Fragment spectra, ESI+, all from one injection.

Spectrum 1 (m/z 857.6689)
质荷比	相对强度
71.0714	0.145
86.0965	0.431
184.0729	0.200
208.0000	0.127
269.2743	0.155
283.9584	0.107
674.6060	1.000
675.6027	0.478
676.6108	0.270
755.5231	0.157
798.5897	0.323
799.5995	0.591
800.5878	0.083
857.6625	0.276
Composition C46H95N2NaO8P+; not identified further. Estimated probability 0.94. Retention time: 8.3 min.
Annotated peaks: 857.6625: C46H95N2NaO8P+ precursor; 86.0965: C5H12N+

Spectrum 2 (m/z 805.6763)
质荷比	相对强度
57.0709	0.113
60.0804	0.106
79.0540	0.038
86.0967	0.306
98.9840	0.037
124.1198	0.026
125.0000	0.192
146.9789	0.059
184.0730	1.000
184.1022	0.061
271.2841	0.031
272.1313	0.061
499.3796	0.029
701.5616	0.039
Tentative composition C45H94N2O7P+. Estimated probability 0.74. Retention time: 8.3 min.
Annotated peaks: 184.0730: C5H15NO4P+; 125.0000: C2H6O4P+; 86.0967: C5H12N+; 60.0804: C3H10N+

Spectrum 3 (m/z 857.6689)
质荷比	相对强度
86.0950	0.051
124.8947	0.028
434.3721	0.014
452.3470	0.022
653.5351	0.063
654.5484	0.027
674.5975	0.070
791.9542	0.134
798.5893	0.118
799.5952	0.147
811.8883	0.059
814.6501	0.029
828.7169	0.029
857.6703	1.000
Composition C46H95N2NaO8P+; not identified further. This scan alone may not settle the call. Retention time: 8.3 min.

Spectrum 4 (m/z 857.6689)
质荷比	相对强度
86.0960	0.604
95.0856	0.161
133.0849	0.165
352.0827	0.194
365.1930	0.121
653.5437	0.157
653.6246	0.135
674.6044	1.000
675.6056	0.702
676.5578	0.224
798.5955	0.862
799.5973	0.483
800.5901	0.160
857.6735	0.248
Composition C46H95N2NaO8P+; not identified further. Estimated probability 0.94. Retention time: 8.3 min.
Annotated peaks: 857.6735: C46H95N2NaO8P+ precursor; 799.5973: C42H85N2NaO8P+ loss of C4H10; 798.5955: C43H86NNaO8P+ loss of C3H9N; 653.6246: C45H81O2+; 95.0856: C7H11+; 86.0960: C5H12N+

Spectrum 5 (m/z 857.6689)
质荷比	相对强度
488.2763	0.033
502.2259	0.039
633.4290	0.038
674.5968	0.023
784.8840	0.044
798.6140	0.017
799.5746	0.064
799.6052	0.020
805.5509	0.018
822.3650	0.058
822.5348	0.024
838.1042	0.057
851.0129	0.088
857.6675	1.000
Composition C46H95N2NaO8P+; not identified further. This scan alone may not settle the call. Retention time: 8.3 min.

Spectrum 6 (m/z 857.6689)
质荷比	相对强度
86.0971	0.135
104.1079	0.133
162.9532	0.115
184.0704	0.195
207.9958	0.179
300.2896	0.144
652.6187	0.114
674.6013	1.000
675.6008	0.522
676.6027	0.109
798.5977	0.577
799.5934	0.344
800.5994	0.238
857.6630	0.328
Composition C46H95N2NaO8P+; not identified further. This scan alone may not settle the call. Estimated probability 0.92. Retention time: 8.3 min.
Annotated peaks: 857.6630: C46H95N2NaO8P+ precursor; 799.5934: C42H85N2NaO8P+ loss of C4H10; 798.5977: C43H86NNaO8P+ loss of C3H9N; 300.2896: C18H38NO2+; 162.9532: C2N2O5P+; 86.0971: C5H12N+

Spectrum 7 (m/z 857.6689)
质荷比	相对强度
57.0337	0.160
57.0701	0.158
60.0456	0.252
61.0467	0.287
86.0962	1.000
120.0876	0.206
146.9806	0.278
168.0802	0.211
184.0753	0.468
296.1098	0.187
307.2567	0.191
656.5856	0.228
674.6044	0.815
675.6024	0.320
Composition C46H95N2NaO8P+; not identified further. This scan alone may not settle the call. Estimated probability 0.92. Retention time: 8.4 min.
Annotated peaks: 184.0753: C12H10NO+; 168.0802: C12H10N+; 86.0962: C5H12N+; 57.0701: C4H9+; 57.0337: C3H5O+

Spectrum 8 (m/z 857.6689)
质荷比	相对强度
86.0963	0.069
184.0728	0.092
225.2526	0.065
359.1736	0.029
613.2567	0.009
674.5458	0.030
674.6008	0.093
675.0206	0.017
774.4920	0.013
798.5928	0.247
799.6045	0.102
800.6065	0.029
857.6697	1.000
Composition C46H95N2NaO8P+; not identified further. Estimated probability 0.94. Retention time: 8.4 min.
Annotated peaks: 857.6697: C46H95N2NaO8P+ precursor; 798.5928: C43H86NNaO8P+ loss of C3H9N; 86.0963: C5H12N+

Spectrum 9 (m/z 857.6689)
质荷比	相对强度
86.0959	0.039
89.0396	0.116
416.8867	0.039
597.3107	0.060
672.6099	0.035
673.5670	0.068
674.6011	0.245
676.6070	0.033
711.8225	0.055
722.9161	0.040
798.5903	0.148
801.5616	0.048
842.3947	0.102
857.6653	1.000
Composition C46H95N2NaO8P+; not identified further. This scan alone may not settle the call. Retention time: 8.4 min.

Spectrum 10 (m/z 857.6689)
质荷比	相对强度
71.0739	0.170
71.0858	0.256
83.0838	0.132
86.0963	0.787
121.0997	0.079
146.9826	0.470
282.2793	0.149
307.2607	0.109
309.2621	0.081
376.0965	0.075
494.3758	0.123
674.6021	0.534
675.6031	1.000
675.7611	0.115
Composition C46H95N2NaO8P+; not identified further. This scan alone may not settle the call. Estimated probability 0.92. Retention time: 8.4 min.
Annotated peaks: 494.3758: C27H54NNaO3P+; 307.2607: C18H36NaO2+; 282.2793: C18H36NO+; 146.9826: C2H5NaO4P+; 86.0963: C5H12N+; 71.0858: C5H11+

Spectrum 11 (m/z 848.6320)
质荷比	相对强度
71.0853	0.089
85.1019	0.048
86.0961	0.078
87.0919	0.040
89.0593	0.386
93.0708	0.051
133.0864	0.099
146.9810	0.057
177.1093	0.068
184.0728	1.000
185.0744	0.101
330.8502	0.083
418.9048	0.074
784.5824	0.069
Low-mass fragments fit 133.0864 C6H13O3+, 93.0708 C7H9+, 89.0593 C4H9O2+, 86.0961 C5H12N+, 71.0853 C5H11+. No formula scored well. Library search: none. Retention time: 8.4 min.

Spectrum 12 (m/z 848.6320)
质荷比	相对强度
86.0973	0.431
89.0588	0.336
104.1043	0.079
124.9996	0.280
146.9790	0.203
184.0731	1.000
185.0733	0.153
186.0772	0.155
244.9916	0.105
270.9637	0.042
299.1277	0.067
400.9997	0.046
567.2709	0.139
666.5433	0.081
Low-mass fragments fit 89.0588 C4H9O2+, 86.0973 C5H12N+. No formula scored well. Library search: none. Retention time: 8.4 min.

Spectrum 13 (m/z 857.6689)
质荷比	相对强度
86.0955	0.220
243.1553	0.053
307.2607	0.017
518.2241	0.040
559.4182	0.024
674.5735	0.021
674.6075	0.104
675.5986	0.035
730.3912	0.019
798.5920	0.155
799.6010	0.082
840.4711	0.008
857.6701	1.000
Composition C46H95N2NaO8P+; not identified further. Estimated probability 0.94. Retention time: 8.4 min.
Annotated peaks: 857.6701: C46H95N2NaO8P+ precursor; 307.2607: C18H36NaO2+; 243.1553: C11H24NaO4+; 86.0955: C5H12N+

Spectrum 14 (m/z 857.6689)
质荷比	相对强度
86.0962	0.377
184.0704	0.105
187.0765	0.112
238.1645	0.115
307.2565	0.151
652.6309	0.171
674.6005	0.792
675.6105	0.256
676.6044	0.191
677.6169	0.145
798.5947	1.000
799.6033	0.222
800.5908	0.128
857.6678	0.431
Composition C46H95N2NaO8P+; not identified further. Estimated probability 0.94. Retention time: 8.4 min.
Annotated peaks: 857.6678: C46H95N2NaO8P+ precursor; 798.5947: C43H86NNaO8P+ loss of C3H9N; 238.1645: C10H24NO5+; 86.0962: C5H12N+

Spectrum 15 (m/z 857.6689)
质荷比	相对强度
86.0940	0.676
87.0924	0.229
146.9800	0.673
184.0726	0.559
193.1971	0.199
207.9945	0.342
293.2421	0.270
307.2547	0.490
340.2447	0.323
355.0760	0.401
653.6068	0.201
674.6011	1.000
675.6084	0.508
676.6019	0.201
Composition C46H95N2NaO8P+; not identified further. This scan alone may not settle the call. Estimated probability 0.92. Retention time: 8.4 min.
Annotated peaks: 340.2447: C17H35NNaO4+; 293.2421: C14H33N2O4+; 87.0924: C4H11N2+

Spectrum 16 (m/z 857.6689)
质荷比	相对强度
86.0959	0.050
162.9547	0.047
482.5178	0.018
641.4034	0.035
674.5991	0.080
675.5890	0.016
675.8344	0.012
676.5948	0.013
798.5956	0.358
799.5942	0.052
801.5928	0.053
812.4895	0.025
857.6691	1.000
Composition C46H95N2NaO8P+; not identified further. This scan alone may not settle the call. Estimated probability 0.92. Retention time: 8.4 min.
Annotated peaks: 857.6691: C46H95N2NaO8P+ precursor; 799.5942: C42H85N2NaO8P+ loss of C4H10; 798.5956: C43H86NNaO8P+ loss of C3H9N; 86.0959: C5H12N+

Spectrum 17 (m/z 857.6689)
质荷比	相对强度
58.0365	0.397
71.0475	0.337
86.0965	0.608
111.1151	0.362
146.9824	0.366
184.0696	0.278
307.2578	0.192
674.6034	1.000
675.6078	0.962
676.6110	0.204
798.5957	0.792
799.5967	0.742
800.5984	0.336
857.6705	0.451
Composition C46H95N2NaO8P+; not identified further. Estimated probability 0.94. Retention time: 8.4 min.
Annotated peaks: 857.6705: C46H95N2NaO8P+ precursor; 799.5967: C42H85N2NaO8P+ loss of C4H10; 798.5957: C43H86NNaO8P+ loss of C3H9N; 307.2578: C15H35N2O4+; 146.9824: C2H5NaO4P+; 86.0965: C5H12N+

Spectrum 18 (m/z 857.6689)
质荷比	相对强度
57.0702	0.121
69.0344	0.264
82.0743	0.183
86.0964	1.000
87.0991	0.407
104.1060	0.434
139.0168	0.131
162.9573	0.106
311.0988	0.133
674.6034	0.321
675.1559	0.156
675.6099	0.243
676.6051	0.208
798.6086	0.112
Composition C46H95N2NaO8P+; not identified further. This scan alone may not settle the call. Estimated probability 0.92. Retention time: 8.4 min.
Annotated peaks: 104.1060: C5H14NO+; 86.0964: C5H12N+; 69.0344: C4H5O+; 57.0702: C4H9+

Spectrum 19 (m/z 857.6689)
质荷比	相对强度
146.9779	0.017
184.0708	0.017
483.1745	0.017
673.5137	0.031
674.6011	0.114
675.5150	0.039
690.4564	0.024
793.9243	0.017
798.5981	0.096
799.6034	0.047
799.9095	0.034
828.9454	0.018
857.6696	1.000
Composition C46H95N2NaO8P+; not identified further. This scan alone may not settle the call. Estimated probability 0.92. Retention time: 8.4 min.
Annotated peaks: 857.6696: C46H95N2NaO8P+ precursor; 798.5981: C43H86NNaO8P+ loss of C3H9N

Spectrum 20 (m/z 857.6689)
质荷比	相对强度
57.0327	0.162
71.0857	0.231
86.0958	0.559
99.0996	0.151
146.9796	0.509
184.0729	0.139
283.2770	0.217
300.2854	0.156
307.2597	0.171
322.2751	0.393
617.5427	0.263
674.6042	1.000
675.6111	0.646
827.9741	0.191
Composition C46H95N2NaO8P+; not identified further. This scan alone may not settle the call. Estimated probability 0.92. Retention time: 8.4 min.
Annotated peaks: 86.0958: C5H12N+; 71.0857: C5H11+; 57.0327: C3H5O+

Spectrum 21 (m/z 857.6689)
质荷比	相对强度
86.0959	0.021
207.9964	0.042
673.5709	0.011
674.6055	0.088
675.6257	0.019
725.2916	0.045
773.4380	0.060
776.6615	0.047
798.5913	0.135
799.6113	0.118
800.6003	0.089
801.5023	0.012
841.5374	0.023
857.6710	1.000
Composition C46H95N2NaO8P+; not identified further. This scan alone may not settle the call. Retention time: 8.5 min.

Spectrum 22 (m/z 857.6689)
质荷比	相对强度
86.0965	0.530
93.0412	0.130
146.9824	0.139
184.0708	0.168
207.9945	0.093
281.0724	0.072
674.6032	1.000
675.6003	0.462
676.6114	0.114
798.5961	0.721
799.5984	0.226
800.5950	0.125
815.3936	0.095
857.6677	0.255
Composition C46H95N2NaO8P+; not identified further. Estimated probability 0.94. Retention time: 8.5 min.
Annotated peaks: 857.6677: C46H95N2NaO8P+ precursor; 798.5961: C43H86NNaO8P+ loss of C3H9N; 146.9824: C2H5NaO4P+; 93.0412: C3H6N2Na+; 86.0965: C5H12N+

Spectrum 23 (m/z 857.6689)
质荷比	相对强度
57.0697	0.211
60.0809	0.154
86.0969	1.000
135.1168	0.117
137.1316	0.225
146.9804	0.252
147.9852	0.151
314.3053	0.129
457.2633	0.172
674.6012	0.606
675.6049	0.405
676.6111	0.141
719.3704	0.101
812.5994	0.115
Composition C46H95N2NaO8P+; not identified further. This scan alone may not settle the call. Estimated probability 0.92. Retention time: 8.5 min.
Annotated peaks: 314.3053: C19H40NO2+; 137.1316: C10H17+; 135.1168: C10H15+; 86.0969: C5H12N+; 60.0809: C3H10N+; 57.0697: C4H9+

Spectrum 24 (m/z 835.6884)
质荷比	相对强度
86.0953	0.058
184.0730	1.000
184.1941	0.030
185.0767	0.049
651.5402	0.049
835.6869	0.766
Composition C46H96N2O8P+; not identified further. Likely class: Glycerophospholipids. Estimated probability 0.99. Retention time: 8.5 min.
Annotated peaks: 835.6869: C46H96N2O8P+ precursor; 651.5402: C35H76N2O6P+; 184.0730: C5H15NO4P+

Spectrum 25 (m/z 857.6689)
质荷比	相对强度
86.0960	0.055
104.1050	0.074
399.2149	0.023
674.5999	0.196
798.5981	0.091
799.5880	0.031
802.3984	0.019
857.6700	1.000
Composition C46H95N2NaO8P+; not identified further. This scan alone may not settle the call. Estimated probability 0.92. Retention time: 8.5 min.
Annotated peaks: 857.6700: C46H95N2NaO8P+ precursor; 799.5880: C42H85N2NaO8P+ loss of C4H10; 798.5981: C43H86NNaO8P+ loss of C3H9N; 86.0960: C5H12N+

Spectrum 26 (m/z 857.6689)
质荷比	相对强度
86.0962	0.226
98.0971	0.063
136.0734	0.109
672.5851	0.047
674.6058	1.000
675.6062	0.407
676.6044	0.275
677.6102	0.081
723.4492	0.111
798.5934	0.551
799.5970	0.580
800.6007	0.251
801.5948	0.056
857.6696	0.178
Composition C46H95N2NaO8P+; not identified further. Estimated probability 0.94. Retention time: 8.5 min.
Annotated peaks: 857.6696: C46H95N2NaO8P+ precursor; 799.5970: C42H85N2NaO8P+ loss of C4H10; 798.5934: C43H86NNaO8P+ loss of C3H9N; 136.0734: C6H11NNaO+; 98.0971: C6H12N+; 86.0962: C5H12N+

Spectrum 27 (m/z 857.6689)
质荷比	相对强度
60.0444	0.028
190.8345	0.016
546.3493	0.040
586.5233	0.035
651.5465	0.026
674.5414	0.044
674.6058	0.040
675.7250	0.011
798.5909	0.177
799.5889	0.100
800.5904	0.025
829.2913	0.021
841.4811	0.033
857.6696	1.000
Composition C46H95N2NaO8P+; not identified further. This scan alone may not settle the call. Estimated probability 0.92. Retention time: 8.5 min.
Annotated peaks: 857.6696: C46H95N2NaO8P+ precursor; 799.5889: C42H85N2NaO8P+ loss of C4H10; 674.5414: C36H78NNaO6P+; 546.3493: C26H54NNaO7P+; 60.0444: C2H6NO+

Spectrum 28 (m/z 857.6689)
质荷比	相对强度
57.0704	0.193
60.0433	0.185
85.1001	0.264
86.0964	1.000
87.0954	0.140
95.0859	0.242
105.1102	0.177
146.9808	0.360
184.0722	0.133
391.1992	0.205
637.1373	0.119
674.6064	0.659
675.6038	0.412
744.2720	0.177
Composition C46H95N2NaO8P+; not identified further. This scan alone may not settle the call. Estimated probability 0.92. Retention time: 8.5 min.
Annotated peaks: 95.0859: C7H11+; 86.0964: C5H12N+; 85.1001: C6H13+; 60.0433: C2H6NO+; 57.0704: C4H9+

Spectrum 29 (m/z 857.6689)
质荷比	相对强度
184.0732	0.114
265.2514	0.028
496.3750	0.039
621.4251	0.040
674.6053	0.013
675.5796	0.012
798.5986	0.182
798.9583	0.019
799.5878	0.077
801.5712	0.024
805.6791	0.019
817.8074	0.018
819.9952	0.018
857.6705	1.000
Composition C46H95N2NaO8P+; not identified further. This scan alone may not settle the call. Estimated probability 0.92. Retention time: 8.5 min.
Annotated peaks: 857.6705: C46H95N2NaO8P+ precursor; 805.6791: C45H94N2O7P+ loss of CHNaO; 799.5878: C42H85N2NaO8P+ loss of C4H10; 798.5986: C43H86NNaO8P+ loss of C3H9N; 496.3750: C25H55NO6P+

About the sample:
Instrument: 6545 Q-TOF LC/MS
Method: methanol blank
Run type: blank
Study: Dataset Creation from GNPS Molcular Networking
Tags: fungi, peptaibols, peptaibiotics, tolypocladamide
